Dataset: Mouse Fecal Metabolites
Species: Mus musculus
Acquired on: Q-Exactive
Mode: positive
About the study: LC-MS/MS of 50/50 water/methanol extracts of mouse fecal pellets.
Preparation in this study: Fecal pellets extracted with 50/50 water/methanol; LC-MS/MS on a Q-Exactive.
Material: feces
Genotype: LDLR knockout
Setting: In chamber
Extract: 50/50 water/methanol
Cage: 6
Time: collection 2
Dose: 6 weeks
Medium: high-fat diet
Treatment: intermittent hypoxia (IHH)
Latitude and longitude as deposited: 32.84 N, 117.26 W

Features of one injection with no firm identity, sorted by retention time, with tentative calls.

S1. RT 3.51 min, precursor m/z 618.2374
{"moz": [148.004,395.256,520.271,502.260,484.250,396.259,521.276,538.281,503.264,485.252,86.096,337.252,359.242,72.081], "ab": [1.00,0.28,0.22,0.18,0.16,0.09,0.07,0.06,0.06,0.05,0.05,0.04,0.04,0.03], "annotation": ["","","C26H43NNaO6S+","","","","","C26H45NNaO7S+","","","C5H12N+","","",""]}
Assignment: Tentatively 3-Sulfocholyltaurine, CC(CCC(=O)NCCS(=O)(=O)O)C1CCC2C3C(O)CC4CC(OS(=O)(=O)O)CCC4(C)C3CC(O)C12C or a related isomer (C26H45NO10S2, [M+Na]+). Estimated probability 0.52.
Ranked candidates for C26H45NO10S2 [M+Na]+: 3-Sulfocholyltaurine, CC(CCC(=O)NCCS(=O)(=O)O)C1CCC2C3C(O)CC4CC(OS(=O)(=O)O)CCC4(C)C3CC(O)C12C, p=0.14; CC(CCC(=O)NCCS(=O)(=O)O)C1CCC2C3C(OS(=O)(=O)O)CC4CC(O)CCC4(C)C3CC(O)C12C, p=0.09; CC(CCC(=O)NCCS(=O)(=O)O)C1CCC2C3C(OS(=O)(=O)O)C(O)C4CC(O)CCC4(C)C3CCC12C, p=0.07; none of these, p=0.70

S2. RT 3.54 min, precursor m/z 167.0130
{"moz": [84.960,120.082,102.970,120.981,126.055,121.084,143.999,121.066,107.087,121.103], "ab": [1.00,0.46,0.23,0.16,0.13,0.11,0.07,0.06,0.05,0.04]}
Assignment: Likely calcium adduct ion: CaC5H7N2O2+. This scan alone may not settle the call. Estimated probability 0.84.

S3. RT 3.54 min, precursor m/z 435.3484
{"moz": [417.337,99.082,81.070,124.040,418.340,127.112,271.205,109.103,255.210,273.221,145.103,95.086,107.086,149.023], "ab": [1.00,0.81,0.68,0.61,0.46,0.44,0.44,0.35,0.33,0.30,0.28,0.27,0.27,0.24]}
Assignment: Precursor loses H2O to 417.337. Small ions: 107.086 C8H11+, 99.082 C6H11O+, 95.086 C7H11+, 81.070 C6H9+.

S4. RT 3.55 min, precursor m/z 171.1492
{"moz": [171.149,89.071,72.045,150.014,122.019,83.086,148.977,55.055,130.968,132.006,86.097,107.087,69.071,90.075], "ab": [1.00,0.86,0.59,0.37,0.21,0.20,0.18,0.09,0.08,0.06,0.04,0.04,0.04,0.04], "annotation": ["C9H19N2O+ precursor","C3H9N2O+","C3H6NO+","","","C6H11+","","C4H7+","","","C5H12N+","C8H11+","C5H9+",""]}
Assignment: [M+H]+ of C9H18N2O; best candidate, uncertain: 3-Cyclohexyl-1,1-dimethylurea, CN(C)C(=O)NC1CCCCC1. Estimated probability 0.62.
Ranked candidates for C9H18N2O [M+H]+: 3-Cyclohexyl-1,1-dimethylurea, CN(C)C(=O)NC1CCCCC1, p=0.62; none of these, p=0.38

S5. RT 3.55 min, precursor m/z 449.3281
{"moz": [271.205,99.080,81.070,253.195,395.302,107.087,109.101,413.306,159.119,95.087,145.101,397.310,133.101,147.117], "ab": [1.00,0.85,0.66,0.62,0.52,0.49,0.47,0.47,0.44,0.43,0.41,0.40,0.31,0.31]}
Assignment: Precursor loses 2 H2O to 413.306. Small ions: 147.117 C11H15+, 145.101 C11H13+, 133.101 C10H13+, 109.101 C8H13+, 95.087 C7H11+, 81.070 C6H9+.

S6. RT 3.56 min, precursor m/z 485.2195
{"moz": [369.242,209.133,351.232,215.143,370.246,333.220,311.200,387.254,359.160,227.146,119.086,145.103,210.137,183.117], "ab": [1.00,0.77,0.46,0.44,0.31,0.30,0.23,0.23,0.22,0.18,0.17,0.16,0.15,0.15], "annotation": ["","C16H17+","","C15H19O+","","","C21H27O2+","C24H35O4+","","C13H23OS+","C9H11+","","","C14H15+"]}
Assignment: Likely formula C24H36O8S ([M+H]+, ion C24H37O8S+). Estimated probability 0.87.

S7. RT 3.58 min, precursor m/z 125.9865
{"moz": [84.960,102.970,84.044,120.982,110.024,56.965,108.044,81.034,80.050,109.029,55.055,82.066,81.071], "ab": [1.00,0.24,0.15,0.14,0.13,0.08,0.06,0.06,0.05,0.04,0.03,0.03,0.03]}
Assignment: Likely calcium adduct ion: CaC3H4NO2+. Estimated probability 0.65.

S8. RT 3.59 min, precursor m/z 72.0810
{"moz": [72.081,55.055,57.058,59.522,68.527,56.050,60.958,56.058], "ab": [1.00,0.56,0.14,0.08,0.04,0.04,0.03,0.03], "annotation": ["C4H10N+ precursor","C4H7+","","","","C3H6N+","",""]}
Assignment: Composition C4H10N+; not identified further. Estimated probability 1.00.

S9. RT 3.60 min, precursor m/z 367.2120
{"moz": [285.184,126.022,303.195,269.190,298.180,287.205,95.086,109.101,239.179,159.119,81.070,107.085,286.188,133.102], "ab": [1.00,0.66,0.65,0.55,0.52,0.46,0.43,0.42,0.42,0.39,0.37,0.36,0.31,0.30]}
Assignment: Likely formula C20H30O6 ([M+H]+, ion C20H31O6+).

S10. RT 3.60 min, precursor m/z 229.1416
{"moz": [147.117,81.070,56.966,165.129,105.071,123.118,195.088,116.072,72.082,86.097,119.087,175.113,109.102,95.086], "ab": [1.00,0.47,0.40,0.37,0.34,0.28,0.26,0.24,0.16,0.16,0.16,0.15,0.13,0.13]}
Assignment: Small ions: 86.097 C5H12N+, 72.082 C4H10N+. Possible markers: 86.097 (leucine or isoleucine immonium).

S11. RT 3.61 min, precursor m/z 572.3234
{"moz": [126.022,319.241,500.283,159.117,236.062,337.252,518.293,86.097,145.103,95.086,253.199,107.087,185.135,133.103], "ab": [1.00,0.32,0.26,0.25,0.24,0.21,0.20,0.19,0.15,0.15,0.15,0.14,0.14,0.14], "annotation": ["C2H8NO3S+","","C29H42NO4S+","C12H15+","","","C29H44NO5S+","C5H12N+","","C7H11+","C16H29S+","C8H11+","C11H21S+",""]}
Assignment: Likely formula C29H49NO8S ([M+H]+, ion C29H50NO8S+). Likely class: Steroids and steroid derivatives. Estimated probability 0.73.

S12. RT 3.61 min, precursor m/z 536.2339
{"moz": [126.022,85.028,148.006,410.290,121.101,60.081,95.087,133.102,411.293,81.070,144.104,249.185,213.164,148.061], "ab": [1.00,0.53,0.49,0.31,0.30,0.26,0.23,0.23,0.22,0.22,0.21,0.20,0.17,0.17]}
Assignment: Small ions: 133.102 C10H13+, 121.101 C9H13+, 95.087 C7H11+, 85.028 C4H5O2+, 81.070 C6H9+, 60.081 C3H10N+. Possible markers: 85.028 (the acylcarnitine marker).

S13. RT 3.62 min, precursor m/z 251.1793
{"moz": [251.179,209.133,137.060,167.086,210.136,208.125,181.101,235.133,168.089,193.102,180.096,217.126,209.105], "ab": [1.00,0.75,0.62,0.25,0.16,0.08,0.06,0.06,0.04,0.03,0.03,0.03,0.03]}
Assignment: Precursor loses C3H6 to 209.133. Tentative formulas, best first: C11H27N2O2S+ (score 0.22, explains 64%).

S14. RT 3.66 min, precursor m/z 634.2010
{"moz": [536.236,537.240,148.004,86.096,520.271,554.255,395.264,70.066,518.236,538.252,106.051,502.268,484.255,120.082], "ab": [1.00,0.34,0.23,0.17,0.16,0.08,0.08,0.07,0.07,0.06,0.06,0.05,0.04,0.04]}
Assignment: Small ions: 106.051 C3H8NO3+, 86.096 C5H12N+, 70.066 C4H8N+. Possible markers: 86.096 (leucine or isoleucine immonium).

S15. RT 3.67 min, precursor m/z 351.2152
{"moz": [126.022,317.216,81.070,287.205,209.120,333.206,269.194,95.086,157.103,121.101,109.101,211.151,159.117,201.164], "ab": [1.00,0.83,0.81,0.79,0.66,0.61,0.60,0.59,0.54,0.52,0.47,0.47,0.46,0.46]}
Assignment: Likely formula C20H30O5 ([M+H]+, ion C20H31O5+). Some main peaks are unassigned, so the spectrum may be mixed.
